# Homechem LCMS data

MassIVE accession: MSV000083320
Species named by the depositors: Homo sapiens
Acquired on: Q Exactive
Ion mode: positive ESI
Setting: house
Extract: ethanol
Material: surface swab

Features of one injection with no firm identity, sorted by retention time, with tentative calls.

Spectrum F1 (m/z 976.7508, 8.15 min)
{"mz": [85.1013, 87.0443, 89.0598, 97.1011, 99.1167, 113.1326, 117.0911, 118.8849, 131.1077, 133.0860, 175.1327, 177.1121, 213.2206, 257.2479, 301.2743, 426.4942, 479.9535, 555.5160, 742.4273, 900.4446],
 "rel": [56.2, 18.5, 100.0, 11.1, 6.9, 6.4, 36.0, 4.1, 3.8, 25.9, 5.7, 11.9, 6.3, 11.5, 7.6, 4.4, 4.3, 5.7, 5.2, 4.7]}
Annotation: Fragments with one fitting formula: 133.0860 C6H13O3+, 117.0911 C6H13O2+, 113.1326 C8H17+, 99.1167 C7H15+, 97.1011 C7H13+, 89.0598 C4H9O2+, 87.0443 C4H7O2+, 85.1013 C6H13+. Possible markers: 133.0860 (polyethylene glycol unit), 89.0598 (polyethylene glycol unit).

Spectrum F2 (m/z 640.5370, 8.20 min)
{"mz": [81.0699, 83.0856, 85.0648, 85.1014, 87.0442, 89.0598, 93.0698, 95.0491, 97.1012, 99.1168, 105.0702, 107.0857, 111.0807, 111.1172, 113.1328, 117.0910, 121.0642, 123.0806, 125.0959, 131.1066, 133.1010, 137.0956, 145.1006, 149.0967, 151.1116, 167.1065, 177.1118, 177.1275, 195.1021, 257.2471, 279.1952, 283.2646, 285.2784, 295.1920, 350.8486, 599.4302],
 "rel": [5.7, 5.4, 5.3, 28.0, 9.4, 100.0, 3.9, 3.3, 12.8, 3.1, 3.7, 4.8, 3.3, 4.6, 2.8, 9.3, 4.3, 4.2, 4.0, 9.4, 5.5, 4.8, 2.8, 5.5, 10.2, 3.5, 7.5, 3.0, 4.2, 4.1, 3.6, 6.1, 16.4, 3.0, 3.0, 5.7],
 "ion": ["C6H9+", "C6H11+", "C5H9O+", "C6H13+", "C4H7O2+", "", "", "", "C7H13+", "", "", "C8H11+", "", "C8H15+", "", "C6H13O2+", "C8H9O+", "", "", "C7H15O2+", "C10H13+", "C9H13O+", "", "C10H13O+", "C10H15O+", "", "", "", "C11H15O3+", "C16H33O2+", "", "", "C18H37O2+", "", "", ""]}
Annotation: [M+NH4]+ of C34H70O9; a weak lead is CCCCCCCCCCCCCCCOCC(C)OCC(C)OCC(C)OCCOCCOCCOCCOCCO or something close to it. Likely class: Organooxygen compounds. A better scan would help confirm this.

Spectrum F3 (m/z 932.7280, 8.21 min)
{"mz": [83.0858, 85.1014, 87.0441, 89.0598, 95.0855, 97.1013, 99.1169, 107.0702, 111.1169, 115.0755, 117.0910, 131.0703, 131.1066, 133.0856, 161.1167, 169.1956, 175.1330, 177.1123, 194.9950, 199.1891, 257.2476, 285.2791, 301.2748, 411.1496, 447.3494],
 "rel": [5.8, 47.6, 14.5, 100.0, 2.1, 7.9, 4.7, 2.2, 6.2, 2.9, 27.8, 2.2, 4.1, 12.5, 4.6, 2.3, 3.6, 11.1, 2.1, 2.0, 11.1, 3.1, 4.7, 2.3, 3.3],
 "ion": ["C6H11+", "C6H13+", "C4H7O2+", "C4H9O2+", "", "C7H13+", "C7H15+", "", "C8H15+", "", "C6H13O2+", "", "C7H15O2+", "C6H13O3+", "C8H17O3+", "", "", "C8H17O4+", "", "", "C16H33O2+", "", "C18H37O3+", "", ""]}
Annotation: Likely formula C48H98O15 ([M+NH4]+, ion C48H102NO15+).

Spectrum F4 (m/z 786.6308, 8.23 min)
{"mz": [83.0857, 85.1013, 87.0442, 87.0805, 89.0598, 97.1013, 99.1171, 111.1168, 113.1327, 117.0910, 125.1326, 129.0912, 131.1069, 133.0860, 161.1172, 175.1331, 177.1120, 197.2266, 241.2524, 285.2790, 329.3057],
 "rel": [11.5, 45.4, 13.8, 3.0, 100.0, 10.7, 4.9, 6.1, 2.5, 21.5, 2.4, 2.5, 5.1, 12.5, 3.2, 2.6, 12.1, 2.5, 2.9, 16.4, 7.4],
 "ion": ["C6H11+", "C6H13+", "C4H7O2+", "", "", "C7H13+", "C7H15+", "C8H15+", "", "C6H13O2+", "", "", "C7H15O2+", "", "", "", "", "", "", "C18H37O2+", "C20H41O3+"]}
Annotation: [M+NH4]+ of C41H84O12; a weak lead is CCCCCCCCCCCCCCOCC(C)OCC(C)OCC(C)OCC(C)OCC(C)OCCOCCOCCOCCOCCOCCO or something close to it. Likely class: Organooxygen compounds.
Chance of each structure for C41H84O12 [M+NH4]+: CCCCCCCCCCCCCCOCC(C)OCC(C)OCC(C)OCC(C)OCC(C)OCCOCCOCCOCCOCCOCCO (0.12); something else (0.88)

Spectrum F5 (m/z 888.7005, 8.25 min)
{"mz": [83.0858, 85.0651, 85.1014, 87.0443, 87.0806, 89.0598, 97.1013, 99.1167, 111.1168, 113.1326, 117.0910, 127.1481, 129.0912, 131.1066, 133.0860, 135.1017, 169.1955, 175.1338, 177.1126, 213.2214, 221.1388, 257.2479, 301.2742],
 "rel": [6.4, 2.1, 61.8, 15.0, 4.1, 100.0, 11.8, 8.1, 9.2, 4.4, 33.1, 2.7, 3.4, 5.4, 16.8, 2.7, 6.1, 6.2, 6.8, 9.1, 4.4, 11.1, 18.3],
 "ion": ["C6H11+", "", "C6H13+", "C4H7O2+", "C5H11O+", "C4H9O2+", "C7H13+", "C7H15+", "C8H15+", "C8H17+", "C6H13O2+", "", "", "C7H15O2+", "C6H13O3+", "", "C12H25+", "C9H19O3+", "C8H17O4+", "C14H29O+", "C10H21O5+", "C16H33O2+", "C18H37O3+"]}
Annotation: Likely formula C46H94O14 ([M+NH4]+, ion C46H98NO14+).

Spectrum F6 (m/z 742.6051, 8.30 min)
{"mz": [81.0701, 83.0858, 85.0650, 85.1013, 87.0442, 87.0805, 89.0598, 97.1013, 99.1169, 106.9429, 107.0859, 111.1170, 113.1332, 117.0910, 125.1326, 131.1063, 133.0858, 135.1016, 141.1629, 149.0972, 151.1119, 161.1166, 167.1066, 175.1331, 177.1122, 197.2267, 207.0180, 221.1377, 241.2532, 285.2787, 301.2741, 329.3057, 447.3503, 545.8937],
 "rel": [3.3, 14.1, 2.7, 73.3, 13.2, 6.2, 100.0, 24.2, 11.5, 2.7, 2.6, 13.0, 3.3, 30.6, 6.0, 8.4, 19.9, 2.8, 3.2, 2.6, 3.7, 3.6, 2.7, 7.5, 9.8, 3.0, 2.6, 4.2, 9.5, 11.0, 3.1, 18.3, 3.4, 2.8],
 "ion": ["", "C6H11+", "", "C6H13+", "C4H7O2+", "C5H11O+", "", "C7H13+", "C7H15+", "", "", "C8H15+", "", "C6H13O2+", "C9H17+", "C7H15O2+", "", "", "", "", "", "", "", "C9H19O3+", "", "", "", "", "C16H33O+", "C18H37O2+", "", "C20H41O3+", "", ""]}
Annotation: Likely formula C39H80O11 ([M+NH4]+, ion C39H84NO11+). Likely class: Organooxygen compounds.

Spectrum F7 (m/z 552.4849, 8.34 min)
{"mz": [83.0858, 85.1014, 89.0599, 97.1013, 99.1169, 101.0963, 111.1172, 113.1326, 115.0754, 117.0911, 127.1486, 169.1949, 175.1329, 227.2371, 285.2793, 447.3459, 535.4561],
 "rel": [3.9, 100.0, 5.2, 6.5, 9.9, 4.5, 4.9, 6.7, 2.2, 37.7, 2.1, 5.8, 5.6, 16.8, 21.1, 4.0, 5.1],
 "ion": ["", "C6H13+", "", "C7H13+", "C7H15+", "C6H13O+", "C8H15+", "C8H17+", "", "C6H13O2+", "", "C12H25+", "C9H19O3+", "C15H31O+", "C18H37O2+", "", "C30H63O7+ loss of NH3"]}
Annotation: [M+NH4]+ of C30H62O7; a weak lead is CCCCCCCCCCCCOCC(C)OCC(C)OCC(C)OCC(C)OCC(C)OCC(C)O or something close to it. Likely class: Organooxygen compounds.
Chance of each structure for C30H62O7 [M+NH4]+: CCCCCCCCCCCCOCC(C)OCC(C)OCC(C)OCC(C)OCC(C)OCC(C)O (0.53); something else (0.47)

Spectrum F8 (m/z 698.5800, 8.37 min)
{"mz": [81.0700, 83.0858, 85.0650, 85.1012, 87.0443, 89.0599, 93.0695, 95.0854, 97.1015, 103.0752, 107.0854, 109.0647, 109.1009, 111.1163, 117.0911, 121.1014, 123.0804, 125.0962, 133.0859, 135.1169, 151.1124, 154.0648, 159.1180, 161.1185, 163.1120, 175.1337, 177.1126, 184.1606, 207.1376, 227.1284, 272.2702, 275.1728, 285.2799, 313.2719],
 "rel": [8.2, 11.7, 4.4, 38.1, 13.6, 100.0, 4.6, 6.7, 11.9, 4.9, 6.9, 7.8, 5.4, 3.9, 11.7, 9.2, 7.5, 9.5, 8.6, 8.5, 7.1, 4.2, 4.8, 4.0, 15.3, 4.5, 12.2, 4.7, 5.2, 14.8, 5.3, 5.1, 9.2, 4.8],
 "ion": ["C6H9+", "C6H11+", "C5H9O+", "C6H13+", "C4H7O2+", "", "C7H9+", "C7H11+", "C7H13+", "C5H11O2+", "C8H11+", "C7H9O+", "C8H13+", "", "C6H13O2+", "", "", "", "", "C10H15+", "C10H15O+", "C11H8N+", "C12H15+", "", "C11H15O+", "C9H19O3+", "", "", "C13H19O2+", "C12H19O4+", "", "", "C18H37O2+", ""]}
Annotation: Likely formula C37H76O10 ([M+NH4]+, ion C37H80NO10+). A better scan would help confirm this.
Chance of each structure for C37H76O10 [M+NH4]+: CCCCCCCCCCOCC(C)OCC(C)OCC(C)OCC(C)OCC(C)OCC(C)OCC(C)OCC(C)OCC(C)O (in silico) (0.13); something else (0.87)
